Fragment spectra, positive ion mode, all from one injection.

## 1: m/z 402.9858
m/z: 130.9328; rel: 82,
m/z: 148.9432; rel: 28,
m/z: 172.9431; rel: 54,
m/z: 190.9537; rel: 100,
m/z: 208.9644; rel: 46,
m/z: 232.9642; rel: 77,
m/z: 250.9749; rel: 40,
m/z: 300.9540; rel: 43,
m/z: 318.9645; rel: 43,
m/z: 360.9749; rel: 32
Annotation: Likely inorganic or metal-containing ion. (p = 0.65). Collision energy 27.5.

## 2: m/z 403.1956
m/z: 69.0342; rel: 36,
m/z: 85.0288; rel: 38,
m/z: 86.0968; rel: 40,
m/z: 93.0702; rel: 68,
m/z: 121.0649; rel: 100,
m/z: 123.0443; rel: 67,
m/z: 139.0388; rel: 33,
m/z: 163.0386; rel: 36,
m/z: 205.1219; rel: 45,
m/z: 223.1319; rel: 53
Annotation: Mass differences fit C6H12O6 to 223.1319. Small ions: 139.0388 C7H7O3+, 123.0443 C7H7O2+, 121.0649 C8H9O+, 93.0702 C7H9+, 86.0968 C5H12N+, 85.0288 C4H5O2+. Often a marker: 86.0968 (leucine or isoleucine immonium); isomers are possible. Collision energy 27.5.

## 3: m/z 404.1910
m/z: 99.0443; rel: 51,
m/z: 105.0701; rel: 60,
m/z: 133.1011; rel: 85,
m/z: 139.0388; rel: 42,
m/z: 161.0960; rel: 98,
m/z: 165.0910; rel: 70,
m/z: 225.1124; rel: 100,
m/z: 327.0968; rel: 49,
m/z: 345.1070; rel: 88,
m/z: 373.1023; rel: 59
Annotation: Ion formula probably C18H30NO9+. (p = 0.83). Collision energy 27.5.
Assigned peaks: 225.1124 C12H17O4+; 165.0910 C10H13O2+; 161.0960 C11H13O+; 139.0388 C7H7O3+; 133.1011 C10H13+; 105.0701 C8H9+; 99.0443 C5H7O2+

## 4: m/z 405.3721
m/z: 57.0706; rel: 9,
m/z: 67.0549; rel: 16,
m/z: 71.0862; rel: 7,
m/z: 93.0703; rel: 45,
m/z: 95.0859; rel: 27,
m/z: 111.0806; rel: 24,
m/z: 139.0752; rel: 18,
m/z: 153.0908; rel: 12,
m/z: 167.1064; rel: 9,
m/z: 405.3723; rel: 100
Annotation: Tentative formulas, best first: C27H49O2+ 0.78. Under C27H49O2+: fragment formulas: 167.1064 C10H15O2+, 153.0908 C9H13O2+, 139.0752 C8H11O2+, 111.0806 C7H11O+, 95.0859 C7H11+, 93.0703 C7H9+, 71.0862 C5H11+, 67.0549 C5H7+, 57.0706 C4H9+. Collision energy 27.5.

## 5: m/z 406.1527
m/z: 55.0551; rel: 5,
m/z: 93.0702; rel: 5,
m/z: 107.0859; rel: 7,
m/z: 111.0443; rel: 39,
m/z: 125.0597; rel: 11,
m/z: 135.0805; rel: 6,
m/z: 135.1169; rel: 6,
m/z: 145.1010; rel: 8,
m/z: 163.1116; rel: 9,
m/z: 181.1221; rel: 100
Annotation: Tentative formulas, best first: C17H28NO8S+ 0.48. Small ions: 163.1116 C11H15O+, 145.1010 C11H13+, 135.1169 C10H15+, 135.0805 C9H11O+, 125.0597 C7H9O2+, 111.0443 C6H7O2+, 107.0859 C8H11+, 93.0702 C7H9+. Collision energy 27.5.

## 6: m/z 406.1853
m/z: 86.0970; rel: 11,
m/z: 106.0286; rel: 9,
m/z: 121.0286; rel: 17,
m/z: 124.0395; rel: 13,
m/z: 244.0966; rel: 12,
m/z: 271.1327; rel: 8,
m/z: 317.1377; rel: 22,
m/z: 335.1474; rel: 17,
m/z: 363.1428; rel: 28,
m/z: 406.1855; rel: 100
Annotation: Ion formula probably C21H28NO7+. (p = 0.82). Collision energy 27.5.
Assigned peaks: 406.1855 precursor; 363.1428 C19H23O7+ (C2H5N lost); 335.1474 C18H23O6+ (C3H5NO lost); 317.1377 C18H21O5+ (C3H7NO2 lost); 271.1327 C17H19O3+; 244.0966 C14H14NO3+; 124.0395 C6H6NO2+; 121.0286 C7H5O2+; 106.0286 C6H4NO+; 86.0970 C5H12N+

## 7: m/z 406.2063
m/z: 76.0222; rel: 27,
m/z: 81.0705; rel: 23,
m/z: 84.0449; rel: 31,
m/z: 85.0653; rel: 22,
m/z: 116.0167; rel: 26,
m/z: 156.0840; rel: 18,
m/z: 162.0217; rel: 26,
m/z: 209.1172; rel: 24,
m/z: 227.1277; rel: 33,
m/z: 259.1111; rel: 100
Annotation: Composition C18H32NO9+; not identified further. Much of the strong signal is not assigned to this ion. Collision energy 27.5.

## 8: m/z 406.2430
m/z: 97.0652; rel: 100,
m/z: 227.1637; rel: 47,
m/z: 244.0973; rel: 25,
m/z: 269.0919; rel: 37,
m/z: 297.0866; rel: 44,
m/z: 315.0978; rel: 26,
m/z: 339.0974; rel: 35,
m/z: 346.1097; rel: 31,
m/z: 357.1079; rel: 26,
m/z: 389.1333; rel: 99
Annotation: C19H36NO8+; most likely C19H32O8 as [M+NH4]+. No structure assigned. Much of the strong signal is not assigned to this ion. Collision energy 27.5.

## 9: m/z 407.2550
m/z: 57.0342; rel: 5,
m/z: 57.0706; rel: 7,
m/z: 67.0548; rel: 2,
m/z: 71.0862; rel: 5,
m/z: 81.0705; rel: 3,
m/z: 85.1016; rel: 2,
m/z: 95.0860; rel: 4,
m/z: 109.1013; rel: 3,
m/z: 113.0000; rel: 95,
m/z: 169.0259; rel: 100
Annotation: C20H40O6P+; most likely C20H39O6P as [M+H]+. No structure assigned. Likely class: Glycerophospholipids. (p = 0.81). Collision energy 27.5.
Ranked candidates: CCCCCCCCCCCCCCCC(=O)OCC1COP(=O)(OC)O1 as [M+H]+ (in silico): 16%; CCCCCCCCCCCCCCCC(=O)OCC(O)COP(=O)(O)OC as [M+H-H2O]+: 9%; something else: 75%
Assigned peaks: 169.0259 C4H10O5P+; 113.0000 CH6O4P+; 95.0860 C7H11+; 71.0862 C5H11+; 57.0706 C4H9+; 57.0342 C3H5O+

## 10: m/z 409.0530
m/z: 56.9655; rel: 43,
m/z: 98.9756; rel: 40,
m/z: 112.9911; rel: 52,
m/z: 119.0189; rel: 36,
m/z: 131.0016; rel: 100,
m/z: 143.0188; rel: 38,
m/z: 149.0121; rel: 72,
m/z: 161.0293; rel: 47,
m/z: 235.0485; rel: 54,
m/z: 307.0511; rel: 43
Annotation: Tentative formulas, best first: C11H20N2NaO9P2+ 0.81. If right, neutral C11H20N2O9P2, [M+Na]+. Collision energy 27.5.

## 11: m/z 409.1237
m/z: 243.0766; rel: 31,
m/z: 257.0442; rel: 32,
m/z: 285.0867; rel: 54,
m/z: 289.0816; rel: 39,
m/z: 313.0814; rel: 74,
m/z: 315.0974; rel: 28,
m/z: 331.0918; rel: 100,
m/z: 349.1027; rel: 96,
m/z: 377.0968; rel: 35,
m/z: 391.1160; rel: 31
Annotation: Tentative formulas, best first: C18H21N2O9+ 0.87. If right, neutral C18H20N2O9, [M+H]+. Under C18H21N2O9+: main product ions: 377.0968 C17H17N2O8+, 349.1027 C16H17N2O7+, 331.0918 C16H15N2O6+, 315.0974 C16H15N2O5+, 313.0814 C16H13N2O5+, 289.0816 C14H13N2O5+, 285.0867 C15H13N2O4+, 257.0442 C14H9O5+, 243.0766 C13H11N2O3+. Mass differences fit CH4O to 377.0968, C2H4O2 to 349.1027. Collision energy 27.5.

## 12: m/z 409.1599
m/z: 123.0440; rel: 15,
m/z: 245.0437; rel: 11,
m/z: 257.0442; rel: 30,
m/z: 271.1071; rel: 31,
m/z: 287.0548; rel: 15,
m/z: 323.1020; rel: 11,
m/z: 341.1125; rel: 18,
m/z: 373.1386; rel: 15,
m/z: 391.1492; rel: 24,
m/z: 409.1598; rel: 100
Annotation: Likely metal adduct ion. (p = 0.57). Collision energy 27.5.

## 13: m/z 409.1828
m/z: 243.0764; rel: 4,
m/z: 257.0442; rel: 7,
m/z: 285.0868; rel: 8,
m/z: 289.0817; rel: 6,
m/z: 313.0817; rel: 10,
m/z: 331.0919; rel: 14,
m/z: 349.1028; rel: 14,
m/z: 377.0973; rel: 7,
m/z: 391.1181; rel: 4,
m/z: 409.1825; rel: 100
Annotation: Unassigned. Collision energy 27.5.

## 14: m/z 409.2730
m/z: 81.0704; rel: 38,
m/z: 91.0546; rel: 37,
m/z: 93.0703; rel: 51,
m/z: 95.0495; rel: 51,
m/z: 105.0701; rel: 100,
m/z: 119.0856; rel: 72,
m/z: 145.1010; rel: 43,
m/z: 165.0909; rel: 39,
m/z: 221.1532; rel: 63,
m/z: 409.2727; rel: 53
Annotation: C27H37O3+; most likely C27H36O3 as [M+H]+. No structure assigned. Likely class: Prenol lipids. (p = 0.81). Collision energy 27.5.
Ranked candidates for C27H36O3 [M+H]+: Apo-10'-violaxanthal, CC(C=CC=O)=CC=CC=C(C)C=CC=C(C)C=CC12OC1(C)CC(O)CC2(C)C: 23%; CC(C=CC=O)=CC=CC=C(C)C=CC=C(C)C1C=C2C(C)(C)CC(O)CC2(C)O1 (in silico): 5%; CC(=O)CCCC(C)(C)C(=O)C=CC(C)=CC=CC(C)=CC=CC=C(C)C=CC=O: 3%; something else: 69%
Assigned peaks: 409.2727 precursor; 221.1532 C14H21O2+; 165.0909 C10H13O2+; 145.1010 C11H13+; 119.0856 C9H11+; 105.0701 C8H9+; 95.0495 C6H7O+; 93.0703 C7H9+; 91.0546 C7H7+; 81.0704 C6H9+

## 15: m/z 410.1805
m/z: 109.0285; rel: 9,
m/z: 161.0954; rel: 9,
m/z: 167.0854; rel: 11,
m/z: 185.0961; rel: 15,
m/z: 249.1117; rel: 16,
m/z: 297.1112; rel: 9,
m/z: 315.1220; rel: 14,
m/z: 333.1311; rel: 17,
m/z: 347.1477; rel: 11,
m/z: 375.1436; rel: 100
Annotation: Ion formula probably C20H28NO8+. (p = 0.76). Collision energy 27.5.
Assigned peaks: 375.1436 C20H23O7+ (H2O + NH3 lost); 347.1477 C19H23O6+ (CH5NO2 lost); 315.1220 C18H19O5+ (C2H9NO3 lost); 297.1112 C18H17O4+; 249.1117 C14H17O4+; 185.0961 C13H13O+; 167.0854 C13H11+; 161.0954 C11H13O+; 109.0285 C6H5O2+

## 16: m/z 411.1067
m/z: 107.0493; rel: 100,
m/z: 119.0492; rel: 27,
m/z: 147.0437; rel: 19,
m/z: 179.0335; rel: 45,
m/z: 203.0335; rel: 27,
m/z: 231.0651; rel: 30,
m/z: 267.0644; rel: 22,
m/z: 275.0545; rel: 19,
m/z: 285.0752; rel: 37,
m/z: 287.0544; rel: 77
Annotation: C22H19O8+; most likely C22H18O8 as [M+H]+. No structure assigned. (p = 0.75). Collision energy 27.5.
Assigned peaks: 287.0544 C15H11O6+; 285.0752 C16H13O5+; 275.0545 C14H11O6+; 267.0644 C16H11O4+; 231.0651 C13H11O4+; 203.0335 C11H7O4+; 179.0335 C9H7O4+; 147.0437 C9H7O2+; 119.0492 C8H7O+; 107.0493 C7H7O+

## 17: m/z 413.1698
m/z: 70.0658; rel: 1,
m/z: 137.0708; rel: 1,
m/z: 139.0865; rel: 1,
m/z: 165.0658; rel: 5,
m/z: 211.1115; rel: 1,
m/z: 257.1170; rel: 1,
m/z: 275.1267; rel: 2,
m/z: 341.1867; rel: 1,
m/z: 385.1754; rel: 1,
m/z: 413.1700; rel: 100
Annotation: Ion formula probably C22H25N2O6+. (p = 0.57). Collision energy 27.5.
Assigned peaks: 413.1700 precursor; 385.1754 C21H25N2O5+ (CO lost); 341.1867 C20H25N2O3+ (C2O3 lost); 275.1267 C16H19O4+; 257.1170 C16H17O3+; 211.1115 C15H15O+; 165.0658 C8H9N2O2+; 139.0865 C7H11N2O+; 137.0708 C7H9N2O+; 70.0658 C4H8N+

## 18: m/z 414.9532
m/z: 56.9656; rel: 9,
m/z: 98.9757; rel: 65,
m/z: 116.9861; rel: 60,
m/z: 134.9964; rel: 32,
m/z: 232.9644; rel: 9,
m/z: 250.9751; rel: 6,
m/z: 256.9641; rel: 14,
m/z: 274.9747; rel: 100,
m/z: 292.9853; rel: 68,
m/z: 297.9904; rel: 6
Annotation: Likely inorganic or metal-containing ion. (p = 0.80). Collision energy 27.5.

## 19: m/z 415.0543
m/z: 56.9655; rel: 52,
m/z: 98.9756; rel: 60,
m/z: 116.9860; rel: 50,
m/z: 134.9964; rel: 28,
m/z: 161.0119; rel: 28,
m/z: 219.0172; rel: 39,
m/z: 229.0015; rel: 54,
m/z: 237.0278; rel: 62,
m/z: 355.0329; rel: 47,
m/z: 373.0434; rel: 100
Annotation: Likely calcium adduct ion: CaC15H19O11+. (p = 0.82). Collision energy 27.5.

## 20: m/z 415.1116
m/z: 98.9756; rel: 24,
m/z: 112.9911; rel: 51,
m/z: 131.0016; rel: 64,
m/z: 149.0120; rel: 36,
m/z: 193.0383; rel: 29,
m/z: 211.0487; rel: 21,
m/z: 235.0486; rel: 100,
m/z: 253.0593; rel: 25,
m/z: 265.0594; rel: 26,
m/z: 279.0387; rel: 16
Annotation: Likely calcium adduct ion: CaC13H27O12+. (p = 0.78). Collision energy 27.5.

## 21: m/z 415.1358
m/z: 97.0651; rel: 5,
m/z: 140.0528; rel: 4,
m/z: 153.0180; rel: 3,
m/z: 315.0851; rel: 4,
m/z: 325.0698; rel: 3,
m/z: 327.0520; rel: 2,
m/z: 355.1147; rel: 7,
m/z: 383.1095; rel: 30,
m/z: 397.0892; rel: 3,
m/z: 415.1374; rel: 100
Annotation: C20H24NaO8+; most likely C20H24O8 as [M+Na]+. No structure assigned. (p = 0.70). Collision energy 27.5.
Assigned peaks: 415.1374 precursor; 383.1095 C19H20NaO7+ (CH4O lost); 355.1147 C18H20NaO6+ (C2H4O2 lost); 315.0851 C17H15O6+; 153.0180 C7H5O4+; 97.0651 C6H9O+

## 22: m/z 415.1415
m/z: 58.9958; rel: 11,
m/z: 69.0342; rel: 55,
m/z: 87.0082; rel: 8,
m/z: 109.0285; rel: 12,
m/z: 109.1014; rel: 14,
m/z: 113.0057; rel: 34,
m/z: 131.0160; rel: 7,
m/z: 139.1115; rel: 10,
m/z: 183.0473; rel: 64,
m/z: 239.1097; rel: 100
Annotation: Mass differences fit C6H8O6 to 239.1097. Small ions: 139.1115 C9H15O+, 109.1014 C8H13+, 109.0285 C6H5O2+, 87.0082 C3H3O3+. Collision energy 27.5.

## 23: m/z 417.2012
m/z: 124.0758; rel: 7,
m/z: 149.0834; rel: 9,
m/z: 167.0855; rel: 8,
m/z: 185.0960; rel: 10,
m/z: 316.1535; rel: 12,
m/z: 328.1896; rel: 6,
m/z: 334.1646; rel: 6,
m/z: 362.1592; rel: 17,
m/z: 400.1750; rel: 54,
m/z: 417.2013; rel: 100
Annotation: Ion formula probably C22H29N2O6+. (p = 0.87). Collision energy 27.5.
Assigned peaks: 417.2013 precursor; 400.1750 C22H26NO6+ (NH3 lost); 362.1592 C19H24NO6+ (C3H5N lost); 334.1646 C18H24NO5+ (C4H5NO lost); 328.1896 C20H26NO3+ (C2H3NO3 lost); 316.1535 C18H22NO4+; 185.0960 C13H13O+; 167.0855 C13H11+; 149.0834 C9H11NO+•; 124.0758 C7H10NO+

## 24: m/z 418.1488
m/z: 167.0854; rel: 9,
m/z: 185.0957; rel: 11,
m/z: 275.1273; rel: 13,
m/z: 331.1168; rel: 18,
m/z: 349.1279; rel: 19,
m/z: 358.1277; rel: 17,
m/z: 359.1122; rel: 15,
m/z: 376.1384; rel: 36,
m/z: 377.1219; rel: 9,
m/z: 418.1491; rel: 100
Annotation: Ion formula probably C21H24NO8+. (p = 0.84). Collision energy 27.5.
Assigned peaks: 418.1491 precursor; 377.1219 C19H21O8+ (C2H3N lost); 376.1384 C19H22NO7+ (C2H2O lost); 359.1122 C19H19O7+ (C2H5NO lost); 358.1277 C19H20NO6+ (C2H4O2 lost); 349.1279 C18H21O7+ (C3H3NO lost); 331.1168 C18H19O6+ (C3H5NO2 lost); 275.1273 C16H19O4+; 185.0957 C13H13O+; 167.0854 C13H11+

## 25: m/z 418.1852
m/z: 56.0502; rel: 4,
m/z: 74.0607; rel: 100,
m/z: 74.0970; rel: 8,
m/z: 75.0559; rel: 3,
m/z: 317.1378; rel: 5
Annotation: Tentative formulas, best first: C22H28NO7+ 0.83. Small ions: 74.0970 C4H12N+, 74.0607 C3H8NO+. Collision energy 27.5.

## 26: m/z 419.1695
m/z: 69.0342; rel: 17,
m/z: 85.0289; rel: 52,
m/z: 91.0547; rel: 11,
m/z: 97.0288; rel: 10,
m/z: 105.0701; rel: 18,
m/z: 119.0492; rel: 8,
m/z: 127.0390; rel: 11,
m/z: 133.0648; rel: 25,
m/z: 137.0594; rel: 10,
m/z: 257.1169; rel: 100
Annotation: Tentatively COc1cc(C=Cc2ccc(OC3OC(CO)C(O)C(O)C3O)cc2)cc(OC)c1 or a related isomer (C22H26O8, [M+H]+). Likely class: Stilbenes. (p = 0.52). Collision energy 27.5.
Ranked candidates for C22H26O8 [M+H]+: COc1cc(C=Cc2ccc(OC3OC(CO)C(O)C(O)C3O)cc2)cc(OC)c1: 26%; something else: 74%
Assigned peaks: 257.1169 C16H17O3+; 137.0594 C8H9O2+; 133.0648 C9H9O+; 127.0390 C6H7O3+; 119.0492 C8H7O+; 105.0701 C8H9+; 97.0288 C5H5O2+; 91.0547 C7H7+; 85.0289 C4H5O2+; 69.0342 C4H5O+

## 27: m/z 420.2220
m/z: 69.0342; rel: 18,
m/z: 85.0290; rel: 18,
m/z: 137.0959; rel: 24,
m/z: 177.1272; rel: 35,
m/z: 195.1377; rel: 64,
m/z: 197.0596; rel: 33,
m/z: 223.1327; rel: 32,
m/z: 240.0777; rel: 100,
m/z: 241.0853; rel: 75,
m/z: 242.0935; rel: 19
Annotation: Small ions: 137.0959 C9H13O+, 85.0290 C4H5O2+. Collision energy 27.5.

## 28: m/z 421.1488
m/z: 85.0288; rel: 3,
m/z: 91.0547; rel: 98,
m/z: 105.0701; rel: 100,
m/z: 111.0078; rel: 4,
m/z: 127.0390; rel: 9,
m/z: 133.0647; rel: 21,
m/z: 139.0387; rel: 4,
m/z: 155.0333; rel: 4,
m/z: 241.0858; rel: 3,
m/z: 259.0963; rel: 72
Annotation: Tentatively O=C(CCc1ccccc1)c1c(O)cc(OC2OC(CO)C(O)C(O)C2O)cc1O or a related isomer (C21H24O9, [M+H]+). Likely class: Flavonoids. (p = 0.50). Collision energy 27.5.
Assigned peaks: 259.0963 C15H15O4+; 155.0333 C7H7O4+; 133.0647 C9H9O+; 127.0390 C6H7O3+; 105.0701 C8H9+; 91.0547 C7H7+

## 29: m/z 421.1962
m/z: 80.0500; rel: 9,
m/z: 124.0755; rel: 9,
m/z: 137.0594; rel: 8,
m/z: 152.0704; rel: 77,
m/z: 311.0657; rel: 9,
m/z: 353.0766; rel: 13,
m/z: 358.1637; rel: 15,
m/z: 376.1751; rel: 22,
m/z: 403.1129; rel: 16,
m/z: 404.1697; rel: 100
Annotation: Ion formula probably C21H29N2O7+. (p = 0.86). Collision energy 27.5.
Assigned peaks: 404.1697 C21H26NO7+ (NH3 lost); 376.1751 C20H26NO6+ (CH3NO lost); 358.1637 C20H24NO5+ (CH5NO2 lost); 152.0704 C8H10NO2+; 137.0594 C8H9O2+; 124.0755 C7H10NO+; 80.0500 C5H6N+

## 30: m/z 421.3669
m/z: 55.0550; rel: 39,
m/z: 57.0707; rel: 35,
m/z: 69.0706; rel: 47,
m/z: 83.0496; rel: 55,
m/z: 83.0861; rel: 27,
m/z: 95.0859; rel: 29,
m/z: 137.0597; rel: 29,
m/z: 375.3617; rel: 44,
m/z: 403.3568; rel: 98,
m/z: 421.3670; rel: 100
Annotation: C27H49O3+; most likely C27H48O3 as [M+H]+. No structure assigned. (p = 0.71). Collision energy 27.5.
Assigned peaks: 421.3670 precursor; 403.3568 C27H47O2+ (H2O lost); 375.3617 C26H47O+ (CH2O2 lost); 137.0597 C8H9O2+; 95.0859 C7H11+; 83.0861 C6H11+; 83.0496 C5H7O+; 69.0706 C5H9+; 57.0707 C4H9+; 55.0550 C4H7+

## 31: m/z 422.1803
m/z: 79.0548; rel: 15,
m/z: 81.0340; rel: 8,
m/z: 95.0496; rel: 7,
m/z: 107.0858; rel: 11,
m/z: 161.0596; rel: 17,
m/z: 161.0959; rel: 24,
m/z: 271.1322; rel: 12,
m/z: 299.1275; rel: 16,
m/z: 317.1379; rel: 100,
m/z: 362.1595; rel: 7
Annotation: Ion formula probably C21H28NO8+. (p = 0.88). Collision energy 27.5.
Assigned peaks: 362.1595 C19H24NO6+ (C2H4O2 lost); 317.1379 C18H21O5+; 299.1275 C18H19O4+; 271.1322 C17H19O3+; 161.0959 C11H13O+; 161.0596 C10H9O2+; 107.0858 C8H11+; 95.0496 C6H7O+; 81.0340 C5H5O+; 79.0548 C6H7+

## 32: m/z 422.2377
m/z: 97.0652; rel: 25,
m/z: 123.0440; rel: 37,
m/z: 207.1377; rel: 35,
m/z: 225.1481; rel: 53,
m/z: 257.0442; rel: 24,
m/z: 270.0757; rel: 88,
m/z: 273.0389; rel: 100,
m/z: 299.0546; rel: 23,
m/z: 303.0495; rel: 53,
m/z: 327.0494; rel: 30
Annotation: Small ions: 123.0440 C7H7O2+, 97.0652 C6H9O+. Collision energy 27.5.

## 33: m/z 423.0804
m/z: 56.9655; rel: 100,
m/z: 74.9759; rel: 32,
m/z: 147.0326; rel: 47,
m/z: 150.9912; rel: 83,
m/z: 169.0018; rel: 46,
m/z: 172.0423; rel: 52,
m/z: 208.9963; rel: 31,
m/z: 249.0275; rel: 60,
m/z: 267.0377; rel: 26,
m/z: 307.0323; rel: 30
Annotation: Unassigned. Collision energy 27.5.

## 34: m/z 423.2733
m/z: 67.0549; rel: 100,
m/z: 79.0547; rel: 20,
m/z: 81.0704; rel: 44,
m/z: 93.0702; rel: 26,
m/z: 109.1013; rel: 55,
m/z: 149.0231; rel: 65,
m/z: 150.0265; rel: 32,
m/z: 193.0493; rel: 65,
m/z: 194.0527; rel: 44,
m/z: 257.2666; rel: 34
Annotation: Small ions: 109.1013 C8H13+, 93.0702 C7H9+, 81.0704 C6H9+, 79.0547 C6H7+. Collision energy 27.5.

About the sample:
Organism listed for the study: Dioscorea bulbifera
Instrument: Q Exactive
Data set: Reference metabolome of Dioscorea bulbifera, several tissues, redundant spectra removed
